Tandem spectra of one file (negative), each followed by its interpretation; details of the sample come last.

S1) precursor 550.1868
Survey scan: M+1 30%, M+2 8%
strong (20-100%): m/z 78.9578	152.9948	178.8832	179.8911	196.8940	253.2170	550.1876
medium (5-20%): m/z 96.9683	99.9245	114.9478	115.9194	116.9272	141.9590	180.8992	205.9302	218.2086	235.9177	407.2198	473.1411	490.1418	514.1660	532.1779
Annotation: Losses from the precursor: H2O to 532.1779, 2 H2O to 514.1660. Elutes at 8.5 min. Energy setting: 40.

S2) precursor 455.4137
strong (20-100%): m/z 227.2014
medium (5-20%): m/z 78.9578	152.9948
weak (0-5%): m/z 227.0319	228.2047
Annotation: Possibly a dimer of the ion at 227.2014. Ranked ion formulas (unconfirmed): C28H55O4- 0.15. The spectrum may be mixed. Elutes at 8.5 min. Energy setting: 40.

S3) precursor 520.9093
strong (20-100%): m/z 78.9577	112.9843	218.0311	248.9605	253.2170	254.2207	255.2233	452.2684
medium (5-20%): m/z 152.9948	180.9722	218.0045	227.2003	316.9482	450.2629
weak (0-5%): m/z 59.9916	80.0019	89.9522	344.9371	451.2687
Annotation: Likely inorganic or metal-containing ion. This scan alone may not settle the call. The spectrum may be mixed. Elutes at 8.5 min. Energy setting: 40.

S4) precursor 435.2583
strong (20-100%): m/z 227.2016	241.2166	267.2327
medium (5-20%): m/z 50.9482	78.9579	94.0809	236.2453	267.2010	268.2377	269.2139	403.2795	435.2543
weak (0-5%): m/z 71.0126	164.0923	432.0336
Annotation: Ranked ion formulas (unconfirmed): C20H40N2O6P- 0.14. The spectrum may be mixed. Elutes at 8.6 min. Energy setting: 40.

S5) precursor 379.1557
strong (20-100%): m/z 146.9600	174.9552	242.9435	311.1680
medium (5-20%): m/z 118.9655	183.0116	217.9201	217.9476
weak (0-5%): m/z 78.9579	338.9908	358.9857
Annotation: Ion formula probably C18H28NaO5S-. This ion alone may not settle the call. Much of the strong signal is not assigned to this ion. The spectrum may be mixed. Elutes at 8.6 min. Energy setting: 40.

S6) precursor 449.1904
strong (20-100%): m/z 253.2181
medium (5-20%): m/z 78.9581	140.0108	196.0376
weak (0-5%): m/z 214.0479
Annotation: No annotation. The spectrum may be mixed. Elutes at 8.7 min. Energy setting: 40.

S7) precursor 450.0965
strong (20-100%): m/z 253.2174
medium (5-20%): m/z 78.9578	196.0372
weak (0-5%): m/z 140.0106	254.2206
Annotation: Likely multiply charged ion. This ion alone may not settle the call. The spectrum may be mixed. Elutes at 8.7 min. Energy setting: 40.

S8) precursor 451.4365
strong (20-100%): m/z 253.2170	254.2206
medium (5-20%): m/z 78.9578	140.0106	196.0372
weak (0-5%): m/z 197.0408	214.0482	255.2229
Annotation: Ranked ion formulas (unconfirmed): C27H55N4O- 0.66. Top candidate: [M-H]- of C27H56N4O. The spectrum may be mixed. Elutes at 8.7 min. Energy setting: 40.

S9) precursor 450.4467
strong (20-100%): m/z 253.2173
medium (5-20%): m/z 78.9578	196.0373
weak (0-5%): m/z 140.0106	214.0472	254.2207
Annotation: Ranked ion formulas (unconfirmed): C28H56N3O- 0.08. The spectrum may be mixed. Elutes at 8.7 min. Energy setting: 40.

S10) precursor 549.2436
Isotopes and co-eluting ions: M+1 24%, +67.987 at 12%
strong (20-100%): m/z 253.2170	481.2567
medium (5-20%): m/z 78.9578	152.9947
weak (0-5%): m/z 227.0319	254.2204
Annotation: Likely the lipid LPG 16:1 (C22H43O9P, [M-H+HCOONa]-). This ion alone may not settle the call. Elutes at 8.8 min. Energy setting: 40.

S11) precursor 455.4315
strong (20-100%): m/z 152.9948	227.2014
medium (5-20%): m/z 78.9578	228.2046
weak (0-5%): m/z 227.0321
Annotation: Ranked ion formulas (unconfirmed): C26H55N4O2- 0.08. The spectrum may be mixed. Elutes at 8.8 min. Energy setting: 40.

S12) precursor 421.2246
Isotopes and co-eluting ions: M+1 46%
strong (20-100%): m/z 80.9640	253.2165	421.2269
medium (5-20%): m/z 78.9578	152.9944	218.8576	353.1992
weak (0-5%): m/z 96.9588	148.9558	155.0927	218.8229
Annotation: [M-H]- of C20H38O7S; a weak lead is Docusate, CCCCC(CC)COC(=O)CC(C(=O)OCC(CC)CCCC)S(=O)(=O)O or something close to it. Elutes at 8.8 min. Energy setting: 40.
Possible structures for C20H38O7S [M-H]- (probability): Docusate, CCCCC(CC)COC(=O)CC(C(=O)OCC(CC)CCCC)S(=O)(=O)O, p=0.45; something else, p=0.55

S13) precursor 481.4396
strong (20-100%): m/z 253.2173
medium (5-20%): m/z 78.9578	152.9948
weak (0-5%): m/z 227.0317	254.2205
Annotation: Ranked ion formulas (unconfirmed): C29H57N2O3- 0.14. The spectrum may be mixed. Elutes at 8.8 min. Energy setting: 40.

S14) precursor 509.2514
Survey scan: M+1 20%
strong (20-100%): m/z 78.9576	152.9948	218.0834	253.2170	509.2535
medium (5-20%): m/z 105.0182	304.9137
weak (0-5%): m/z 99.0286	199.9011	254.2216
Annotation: Peaks explained: 253.2170 C16H29O2-, 152.9948 C3H6O5P-. Ion C23H42O10P-, likely [M-H]- of C23H43O10P; structure open. Class: Glycerophospholipids. Elutes at 8.9 min. Energy setting: 40.

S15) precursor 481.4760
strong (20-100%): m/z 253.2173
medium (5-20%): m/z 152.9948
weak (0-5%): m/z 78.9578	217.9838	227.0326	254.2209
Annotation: Ranked ion formulas (unconfirmed): C30H61N2O2- 0.26. The spectrum may be mixed. Elutes at 8.9 min. Energy setting: 40.

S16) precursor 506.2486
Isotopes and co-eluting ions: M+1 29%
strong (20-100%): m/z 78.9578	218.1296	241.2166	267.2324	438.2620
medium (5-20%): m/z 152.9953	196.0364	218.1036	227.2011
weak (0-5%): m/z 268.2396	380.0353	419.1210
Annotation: Ranked ion formulas (unconfirmed): C23H41NO9P- 0.42; C23H42NO7P2- 0.08. Elutes at 8.9 min. Energy setting: 40.

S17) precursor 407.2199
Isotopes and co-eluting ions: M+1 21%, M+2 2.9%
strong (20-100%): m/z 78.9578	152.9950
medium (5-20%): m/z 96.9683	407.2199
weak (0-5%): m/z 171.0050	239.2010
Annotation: Fragment formulas: 152.9950 C3H6O5P-, 96.9683 H2O4P-, 78.9578 O3P-. Tentatively the lipid LPA 16:1 (C19H37O7P, [M-H]-). Elutes at 8.9 min. Energy setting: 40.

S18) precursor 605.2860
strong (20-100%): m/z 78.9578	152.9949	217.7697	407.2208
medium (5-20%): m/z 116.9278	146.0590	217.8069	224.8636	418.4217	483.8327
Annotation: Ranked ion formulas (unconfirmed): C32H46O9P- 0.16. Elutes at 9.0 min. Energy setting: 40.

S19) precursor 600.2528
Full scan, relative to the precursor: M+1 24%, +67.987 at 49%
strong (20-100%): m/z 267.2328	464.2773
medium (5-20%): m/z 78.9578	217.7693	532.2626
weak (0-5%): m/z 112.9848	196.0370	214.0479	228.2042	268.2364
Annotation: Ion C26H44NNaO11P-, likely [M+Na-2H]- of C26H46NO11P; structure open. This ion alone may not settle the call. Elutes at 9.0 min. Energy setting: 40.

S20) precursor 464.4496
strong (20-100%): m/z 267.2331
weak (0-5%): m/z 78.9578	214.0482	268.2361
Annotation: Ranked ion formulas (unconfirmed): C30H58NO2- 0.33. The spectrum may be mixed. Elutes at 9.0 min. Energy setting: 40.

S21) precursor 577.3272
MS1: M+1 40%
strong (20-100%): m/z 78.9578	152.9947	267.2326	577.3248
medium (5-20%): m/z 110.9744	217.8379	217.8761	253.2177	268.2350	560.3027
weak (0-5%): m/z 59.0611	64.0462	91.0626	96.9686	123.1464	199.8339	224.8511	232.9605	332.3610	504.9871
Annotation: Ion formula probably C27H50N2O9P-. Class: Glycerophospholipids. Elutes at 9.1 min. Energy setting: 40.

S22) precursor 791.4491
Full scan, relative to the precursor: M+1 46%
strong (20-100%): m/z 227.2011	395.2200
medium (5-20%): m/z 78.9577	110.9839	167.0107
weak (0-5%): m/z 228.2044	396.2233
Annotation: Ion formula probably C36H73O14P2-. This ion alone may not settle the call. Elutes at 9.1 min. Energy setting: 40.

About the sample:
Organism or sample type: Edwardsiella tarda
Instrument: Agilent 6470A
Material: Bacterial cells
Strain: ATCC 15947
Medium: M9 minimal medium
Treatment: exogenous L-arginine
Time: 5 h
Run details: sample source: Wild-type
Data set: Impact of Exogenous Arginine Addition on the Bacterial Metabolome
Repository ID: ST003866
